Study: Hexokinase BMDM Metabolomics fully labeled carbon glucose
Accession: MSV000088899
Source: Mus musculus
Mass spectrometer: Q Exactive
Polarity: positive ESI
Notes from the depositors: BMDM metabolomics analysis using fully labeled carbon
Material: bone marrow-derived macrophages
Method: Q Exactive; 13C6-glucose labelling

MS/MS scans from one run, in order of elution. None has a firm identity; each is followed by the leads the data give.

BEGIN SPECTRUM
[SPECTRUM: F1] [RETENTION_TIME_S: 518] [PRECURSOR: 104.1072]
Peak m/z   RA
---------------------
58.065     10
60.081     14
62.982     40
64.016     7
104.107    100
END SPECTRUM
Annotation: The ion is C5H14NO+.

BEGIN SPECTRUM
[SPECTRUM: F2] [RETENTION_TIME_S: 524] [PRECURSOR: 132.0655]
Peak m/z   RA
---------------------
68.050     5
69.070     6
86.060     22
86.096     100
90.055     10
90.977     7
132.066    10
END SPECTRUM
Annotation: The ion is C5H10NO3+. Some main peaks are unassigned, so the spectrum may be mixed.

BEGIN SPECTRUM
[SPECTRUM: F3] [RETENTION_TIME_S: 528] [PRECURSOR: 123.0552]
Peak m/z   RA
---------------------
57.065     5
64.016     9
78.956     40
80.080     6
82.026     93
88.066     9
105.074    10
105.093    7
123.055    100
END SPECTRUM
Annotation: The ion is C6H7N2O+. Some main peaks are unassigned, so the spectrum may be mixed.

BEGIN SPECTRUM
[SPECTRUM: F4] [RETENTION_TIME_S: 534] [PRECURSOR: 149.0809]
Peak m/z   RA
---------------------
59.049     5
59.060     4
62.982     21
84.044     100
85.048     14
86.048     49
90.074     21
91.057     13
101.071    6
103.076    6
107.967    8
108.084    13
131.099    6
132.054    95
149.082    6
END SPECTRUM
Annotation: Ion formula probably C6H13O4+. The call may need more than this one scan. Some main peaks are unassigned, so the spectrum may be mixed.

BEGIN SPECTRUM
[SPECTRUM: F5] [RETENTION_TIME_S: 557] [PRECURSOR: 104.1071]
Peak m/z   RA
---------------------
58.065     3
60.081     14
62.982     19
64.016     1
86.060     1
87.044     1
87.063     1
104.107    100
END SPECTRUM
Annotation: The ion is C5H14NO+.

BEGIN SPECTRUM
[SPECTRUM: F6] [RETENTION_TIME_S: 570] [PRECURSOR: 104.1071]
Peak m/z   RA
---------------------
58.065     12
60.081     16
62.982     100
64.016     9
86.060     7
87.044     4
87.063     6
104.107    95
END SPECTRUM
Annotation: The ion is C5H14NO+.

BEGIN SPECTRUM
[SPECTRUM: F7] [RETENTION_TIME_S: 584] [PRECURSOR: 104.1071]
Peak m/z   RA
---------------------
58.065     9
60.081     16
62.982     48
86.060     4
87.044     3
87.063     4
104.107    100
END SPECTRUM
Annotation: The ion is C5H14NO+.

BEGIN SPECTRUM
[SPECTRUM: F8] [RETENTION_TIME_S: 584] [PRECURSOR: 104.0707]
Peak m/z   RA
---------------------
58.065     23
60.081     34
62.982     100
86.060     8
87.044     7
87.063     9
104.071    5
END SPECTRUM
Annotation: C4H10NO2+; most likely C4H9NO2 as [M+H]+. No structure assigned.

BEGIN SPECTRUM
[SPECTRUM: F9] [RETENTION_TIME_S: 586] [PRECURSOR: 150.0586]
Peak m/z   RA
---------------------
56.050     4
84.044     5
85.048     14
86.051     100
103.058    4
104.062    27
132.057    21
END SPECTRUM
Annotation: Ion formula probably C5H12NO2S+. Some main peaks are unassigned, so the spectrum may be mixed.

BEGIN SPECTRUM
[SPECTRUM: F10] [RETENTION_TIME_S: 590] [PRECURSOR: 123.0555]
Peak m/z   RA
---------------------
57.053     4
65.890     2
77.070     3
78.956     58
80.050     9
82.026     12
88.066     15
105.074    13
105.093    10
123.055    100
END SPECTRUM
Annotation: The ion is C6H7N2O+.

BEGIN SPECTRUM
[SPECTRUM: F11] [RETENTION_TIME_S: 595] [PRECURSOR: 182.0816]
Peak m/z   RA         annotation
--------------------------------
55.055     18         C4H7+ loss of C5H5NO3
81.045     19
83.086     96         C6H11+ loss of C3HNO3
86.060     28         C4H8NO+ loss of C5H4O2
90.073     19
97.076     16
100.112    100
102.093    14
103.077    43
120.104    14
123.044    18         C7H7O2+ loss of C2H5NO
136.076    46         C8H10NO+ loss of CH2O2
137.060    15         C8H9O2+ loss of CH3NO
154.086    89         C8H12NO2+ loss of CO
182.081    33         precursor
END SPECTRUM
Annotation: The ion is C9H12NO3+. Estimated probability 1.00.
Structure candidates for C9H11NO3 [M+H]+, most likely first: Tyrosine, NC(Cc1ccc(O)cc1)C(=O)O: 0.15 | CC12C(=O)N=C(O)C1C1CCC2O1: 0.05 | none of these: 0.80

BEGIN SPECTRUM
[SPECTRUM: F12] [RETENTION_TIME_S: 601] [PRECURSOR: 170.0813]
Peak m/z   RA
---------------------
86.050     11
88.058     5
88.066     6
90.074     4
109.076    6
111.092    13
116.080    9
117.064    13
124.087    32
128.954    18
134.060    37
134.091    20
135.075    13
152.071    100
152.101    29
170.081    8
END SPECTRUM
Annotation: C8H12NO3+; most likely C8H11NO3 as [M+H]+. No structure assigned.

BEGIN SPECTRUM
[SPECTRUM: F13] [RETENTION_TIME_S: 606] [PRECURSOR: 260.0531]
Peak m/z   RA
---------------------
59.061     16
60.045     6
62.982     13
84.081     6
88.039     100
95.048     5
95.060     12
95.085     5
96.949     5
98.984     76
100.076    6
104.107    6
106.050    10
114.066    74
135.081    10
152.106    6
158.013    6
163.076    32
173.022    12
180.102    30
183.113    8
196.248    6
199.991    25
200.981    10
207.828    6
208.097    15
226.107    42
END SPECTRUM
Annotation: [M+H]+ of C6H14NO8P, probably glycero-3-phosphoserine, NC(COP(=O)(O)OCC(O)CO)C(=O)O.

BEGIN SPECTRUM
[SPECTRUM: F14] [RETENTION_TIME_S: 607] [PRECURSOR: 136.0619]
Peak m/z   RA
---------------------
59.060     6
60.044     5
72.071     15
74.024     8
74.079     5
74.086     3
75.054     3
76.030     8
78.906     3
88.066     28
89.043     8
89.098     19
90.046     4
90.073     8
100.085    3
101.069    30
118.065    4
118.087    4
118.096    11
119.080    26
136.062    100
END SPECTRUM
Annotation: Ion formula probably C5H6N5+.

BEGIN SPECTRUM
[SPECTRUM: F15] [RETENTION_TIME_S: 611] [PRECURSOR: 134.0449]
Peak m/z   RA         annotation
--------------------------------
74.024     100        C2H4NO2+ loss of C2H4O2
86.096     8
87.082     56
88.039     77         C3H6NO2+ loss of CH2O2
88.066     5
90.073     7
105.092    19
116.034    11         C4H6NO3+ loss of H2O
116.080    28
117.064    17
134.045    7          precursor
END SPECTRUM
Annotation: [M+H]+ of C4H7NO4, probably Aspartic acid, NC(CC(=O)O)C(=O)O. Class: Carboxylic acids and derivatives. Estimated probability 0.88.
Structure candidates for C4H7NO4 [M+H]+, most likely first: Aspartic acid, NC(CC(=O)O)C(=O)O: 0.88 | none of these: 0.12

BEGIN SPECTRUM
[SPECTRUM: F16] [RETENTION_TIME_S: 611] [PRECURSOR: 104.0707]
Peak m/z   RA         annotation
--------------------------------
56.050     9          C3H6N+ loss of CH4O2
57.034     5          C3H5O+ loss of CH5NO
58.065     91         C3H8N+ loss of CH2O2
59.060     4
60.081     100        C3H10N+ loss of CO2
62.982     44
69.034     6          C4H5O+ loss of H2O + NH3
86.060     26         C4H8NO+ loss of H2O
87.044     26         C4H7O2+ loss of NH3
87.063     26
87.082     11
104.071    24         precursor
END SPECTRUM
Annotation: C4H10NO2+; most likely C4H9NO2 as [M+H]+. No structure assigned. Estimated probability 0.87.

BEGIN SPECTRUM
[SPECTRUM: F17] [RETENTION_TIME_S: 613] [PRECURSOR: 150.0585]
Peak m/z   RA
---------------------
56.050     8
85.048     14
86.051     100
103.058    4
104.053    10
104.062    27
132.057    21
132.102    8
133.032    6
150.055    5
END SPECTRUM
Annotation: Ion formula probably C5H12NO2S+. Some main peaks are unassigned, so the spectrum may be mixed.

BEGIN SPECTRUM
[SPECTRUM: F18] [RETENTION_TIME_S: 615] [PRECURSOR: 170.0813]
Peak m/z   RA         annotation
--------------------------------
72.081     5          C4H10N+ loss of C4H2O3
86.050     9
88.066     6
111.092    9
116.080    8
117.064    10
124.087    15
134.060    35         C8H8NO+ loss of 2 H2O
134.091    16
135.075    11
152.071    100        C8H10NO2+ loss of H2O
152.101    26
170.081    9          precursor
END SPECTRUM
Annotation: C8H12NO3+; most likely C8H11NO3 as [M+H]+. No structure assigned. Estimated probability 0.84.
Structure candidates for C8H11NO3 [M+H]+, most likely first: pyridoxine, Cc1ncc(CO)c(CO)c1O: 0.33 | Norepinephrine, NCC(O)c1ccc(O)c(O)c1: 0.08 | 2,5-bis(hydroxymethyl)-4-methylpyridin-3-ol, Cc1c(CO)cnc(CO)c1O: 0.03 | none of these: 0.56

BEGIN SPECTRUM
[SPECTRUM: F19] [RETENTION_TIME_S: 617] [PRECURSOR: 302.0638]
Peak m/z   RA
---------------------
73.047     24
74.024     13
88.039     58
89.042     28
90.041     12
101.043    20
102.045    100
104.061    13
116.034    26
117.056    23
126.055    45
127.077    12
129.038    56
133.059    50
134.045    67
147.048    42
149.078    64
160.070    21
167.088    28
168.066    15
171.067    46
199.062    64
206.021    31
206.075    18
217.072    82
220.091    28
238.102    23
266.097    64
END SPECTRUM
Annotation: The ion is C8H17NO9P+.
